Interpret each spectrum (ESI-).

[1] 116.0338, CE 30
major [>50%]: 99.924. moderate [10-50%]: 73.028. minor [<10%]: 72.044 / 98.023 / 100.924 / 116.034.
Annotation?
The ion is C4H6NO3-. A better scan would help confirm this. The spectrum may be mixed. RT 13.2 min.

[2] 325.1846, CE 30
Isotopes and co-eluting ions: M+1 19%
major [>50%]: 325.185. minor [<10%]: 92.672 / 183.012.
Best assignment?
The ion is C18H29O3S-. A better scan would help confirm this. RT 13.2 min.

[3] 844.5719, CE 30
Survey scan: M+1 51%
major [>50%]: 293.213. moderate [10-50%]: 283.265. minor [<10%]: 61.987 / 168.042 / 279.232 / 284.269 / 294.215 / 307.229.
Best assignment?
Ion C45H83NO11P-, likely [M+HCOO]- of C44H82NO9P; structure open. RT 13.2 min.
Assigned peaks: 283.265 C18H35O2-; 279.232 C18H31O2-; 168.042 C4H11NO4P-

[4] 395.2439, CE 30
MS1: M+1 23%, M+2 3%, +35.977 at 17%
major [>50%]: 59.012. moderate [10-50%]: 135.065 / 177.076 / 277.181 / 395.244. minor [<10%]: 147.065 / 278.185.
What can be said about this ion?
[M-H]- of C22H36O6, probably CC(C)(C)c1cc(CCC(=O)OCC(CO)(CO)CO)cc(C(C)(C)C)c1O. RT 13.3 min.
Assigned peaks: 395.244 C22H35O6- (precursor); 277.181 C17H25O3- (piece *OC(=O)CCc1cc(C(C)(C)C)c(O)c(C(C)(C)C)c1); 177.076 C7H13O5- (piece *CC(=O)OCC(CO)(CO)CO); 147.065 C6H11O4-; 135.065 C5H11O4- (piece *OCC(CO)(CO)CO); 59.012 C2H3O2- acetate or sugar cross-ring ion
Possible structures for C22H36O6 [M-H]- (probability): CC(C)(C)c1cc(CCC(=O)OCC(CO)(CO)CO)cc(C(C)(C)C)c1O, p=0.73; CCCCc1cc(CCC(=O)OCC(CO)(CO)CO)cc(CCCC)c1O, p=0.03; not listed, p=0.24

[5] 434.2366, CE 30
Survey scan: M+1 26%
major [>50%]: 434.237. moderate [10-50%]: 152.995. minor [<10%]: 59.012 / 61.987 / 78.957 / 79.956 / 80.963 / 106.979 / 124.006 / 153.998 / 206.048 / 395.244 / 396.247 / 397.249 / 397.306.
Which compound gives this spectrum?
Best ion formula, uncertain: C21H38O7P-. Class: Glycerophospholipids. The selected precursor is its M+1 isotope peak. RT 13.3 min.

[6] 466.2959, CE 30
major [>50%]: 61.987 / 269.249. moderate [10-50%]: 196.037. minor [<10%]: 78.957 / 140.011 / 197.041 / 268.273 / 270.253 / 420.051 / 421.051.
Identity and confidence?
The ion is C22H45NO7P-. Class: Glycerophospholipids. A better scan would help confirm this. The spectrum may be mixed. RT 13.3 min.
Assigned peaks: 269.249 C17H33O2-; 140.011 C2H7NO4P-; 78.957 O3P-

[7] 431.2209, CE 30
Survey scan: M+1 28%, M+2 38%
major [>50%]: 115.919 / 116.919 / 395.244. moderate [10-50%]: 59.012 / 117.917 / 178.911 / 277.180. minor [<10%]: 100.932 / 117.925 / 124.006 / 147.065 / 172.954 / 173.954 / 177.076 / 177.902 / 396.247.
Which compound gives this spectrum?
The ion is C22H36ClO6-. This ion alone may not settle the call. Much of the strong signal is not assigned to this ion. RT 13.3 min.

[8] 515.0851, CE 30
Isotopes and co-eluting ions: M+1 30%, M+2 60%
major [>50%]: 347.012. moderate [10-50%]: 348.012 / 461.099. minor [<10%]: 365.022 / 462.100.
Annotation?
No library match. Formula candidates: C23H25Cl2O9- (score 0.20, explains 90%). RT 13.3 min.

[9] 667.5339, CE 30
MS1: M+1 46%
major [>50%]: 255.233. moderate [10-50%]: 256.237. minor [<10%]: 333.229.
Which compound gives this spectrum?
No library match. Formula candidates: C35H76N2O7P- (score 0.11, explains 100%). RT 13.3 min.

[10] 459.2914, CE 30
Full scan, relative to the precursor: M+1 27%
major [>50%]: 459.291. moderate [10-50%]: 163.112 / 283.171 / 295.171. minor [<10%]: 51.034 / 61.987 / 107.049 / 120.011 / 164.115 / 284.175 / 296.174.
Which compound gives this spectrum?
The ion is C31H39O3-. Class: Benzene and substituted derivatives. A better scan would help confirm this. RT 13.3 min.
Assigned peaks: 459.291 C31H39O3- (precursor); 295.171 C20H23O2-; 283.171 C19H23O2-; 163.112 C11H15O-; 107.049 C7H7O-

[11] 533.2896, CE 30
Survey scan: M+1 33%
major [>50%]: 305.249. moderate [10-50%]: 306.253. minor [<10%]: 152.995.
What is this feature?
Ion C26H46O9P-, likely [M-H]- of C26H47O9P; structure open. Class: Glycerophospholipids. RT 13.3 min.
Assigned peaks: 305.249 C20H33O2-; 152.995 C3H6O5P-

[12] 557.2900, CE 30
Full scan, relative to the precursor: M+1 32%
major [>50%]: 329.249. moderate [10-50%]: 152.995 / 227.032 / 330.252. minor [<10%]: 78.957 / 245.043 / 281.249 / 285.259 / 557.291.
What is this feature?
Tentatively the lipid LPG 22:5 (C28H47O9P, [M-H]-). RT 13.3 min.
Assigned peaks: 329.249 C22H33O2-; 285.259 C21H33-; 281.249 C18H33O2-; 152.995 C3H6O5P-

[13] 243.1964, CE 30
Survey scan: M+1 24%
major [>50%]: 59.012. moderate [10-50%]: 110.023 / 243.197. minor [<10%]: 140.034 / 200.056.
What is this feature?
Tentatively hydroxytetradecanoate, CCCCCCCCCCCC(O)CC(=O)O or a related isomer (C14H28O3, [M-H]-). RT 13.3 min.
Assigned peaks: 243.197 C14H27O3- (precursor); 59.012 C2H3O2-
Possible structures for C14H28O3 [M-H]- (probability): hydroxytetradecanoate, CCCCCCCCCCCC(O)CC(=O)O, p=0.62; not listed, p=0.38

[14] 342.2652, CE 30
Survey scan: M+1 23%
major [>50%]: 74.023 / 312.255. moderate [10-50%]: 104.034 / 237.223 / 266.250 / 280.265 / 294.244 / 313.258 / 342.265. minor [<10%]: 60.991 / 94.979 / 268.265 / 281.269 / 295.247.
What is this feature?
[M-H]- of C19H37NO4; probably Ser-C16:0, CCCCCCCCCCCCCCCC(=O)NC(CO)C(=O)O or a near isomer. Class: Carboxylic acids and derivatives. RT 13.3 min.
Assigned peaks: 342.265 C19H36NO4- (precursor); 312.255 C18H34NO3- (CH2O lost); 294.244 C18H32NO2- (CH4O2 lost); 280.265 C18H34NO- (CH2O3 lost); 268.265 C17H34NO- (C2H2O3 lost); 237.223 C16H29O-; 104.034 C3H6NO3-; 74.023 C2H4NO2-; 60.991 CHO3-
Possible structures for C19H37NO4 [M-H]- (probability): Ser-C16:0, CCCCCCCCCCCCCCCC(=O)NC(CO)C(=O)O, p=0.86; not listed, p=0.14

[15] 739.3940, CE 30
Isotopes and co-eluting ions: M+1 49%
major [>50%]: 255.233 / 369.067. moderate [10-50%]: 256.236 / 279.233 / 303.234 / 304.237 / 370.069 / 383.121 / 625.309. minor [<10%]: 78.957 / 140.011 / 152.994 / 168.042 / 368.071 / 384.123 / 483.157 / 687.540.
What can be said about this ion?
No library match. Formula candidates: C42H60O9P- (score 0.40, explains 93%). RT 13.4 min.

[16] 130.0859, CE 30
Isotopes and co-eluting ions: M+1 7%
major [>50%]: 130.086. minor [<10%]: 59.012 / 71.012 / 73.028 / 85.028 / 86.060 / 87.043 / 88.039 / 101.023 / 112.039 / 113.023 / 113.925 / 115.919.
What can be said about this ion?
Ion C6H12NO2-, likely [M-H]- of C6H13NO2; structure open. RT 13.4 min.

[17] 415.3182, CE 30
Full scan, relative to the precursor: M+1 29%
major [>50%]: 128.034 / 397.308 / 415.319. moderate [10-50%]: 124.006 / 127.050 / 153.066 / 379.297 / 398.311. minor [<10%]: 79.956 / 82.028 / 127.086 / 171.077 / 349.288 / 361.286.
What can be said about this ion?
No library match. Formula: undetermined. Losses from the precursor: H2O to 397.308, 2 H2O to 379.297. RT 13.4 min.

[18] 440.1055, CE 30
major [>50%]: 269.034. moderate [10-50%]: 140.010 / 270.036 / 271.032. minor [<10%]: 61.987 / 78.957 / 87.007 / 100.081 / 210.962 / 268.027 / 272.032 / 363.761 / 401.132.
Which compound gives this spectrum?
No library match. Formula candidates: C14H23N3O11P- (score 0.24, explains 87%). RT 13.4 min.

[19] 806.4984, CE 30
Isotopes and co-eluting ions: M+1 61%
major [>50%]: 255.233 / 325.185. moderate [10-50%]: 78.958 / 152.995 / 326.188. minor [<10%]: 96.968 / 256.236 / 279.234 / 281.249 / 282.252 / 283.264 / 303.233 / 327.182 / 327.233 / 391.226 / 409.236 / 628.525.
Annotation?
Likely the lipid PS 38:6 (C44H74NO10P, [M-H]-). RT 13.4 min.
Assigned peaks: 327.233 C22H31O2-; 303.233 C20H31O2-; 283.264 C18H35O2-; 281.249 C18H33O2-; 279.234 C18H31O2-; 255.233 C16H31O2-; 152.995 C3H6O5P-; 96.968 H2O4P-; 78.958 O3P-

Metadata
Species: Mus musculus
Acquired on: Thermo Q Exactive Orbitrap
Sample: time: day 21 after surgery; method: negative mode; strain: C57BL/6; material: kidney; treatment: unilateral ischemia-reperfusion (UIR); fg-4592(10 mg/kg): 10
Data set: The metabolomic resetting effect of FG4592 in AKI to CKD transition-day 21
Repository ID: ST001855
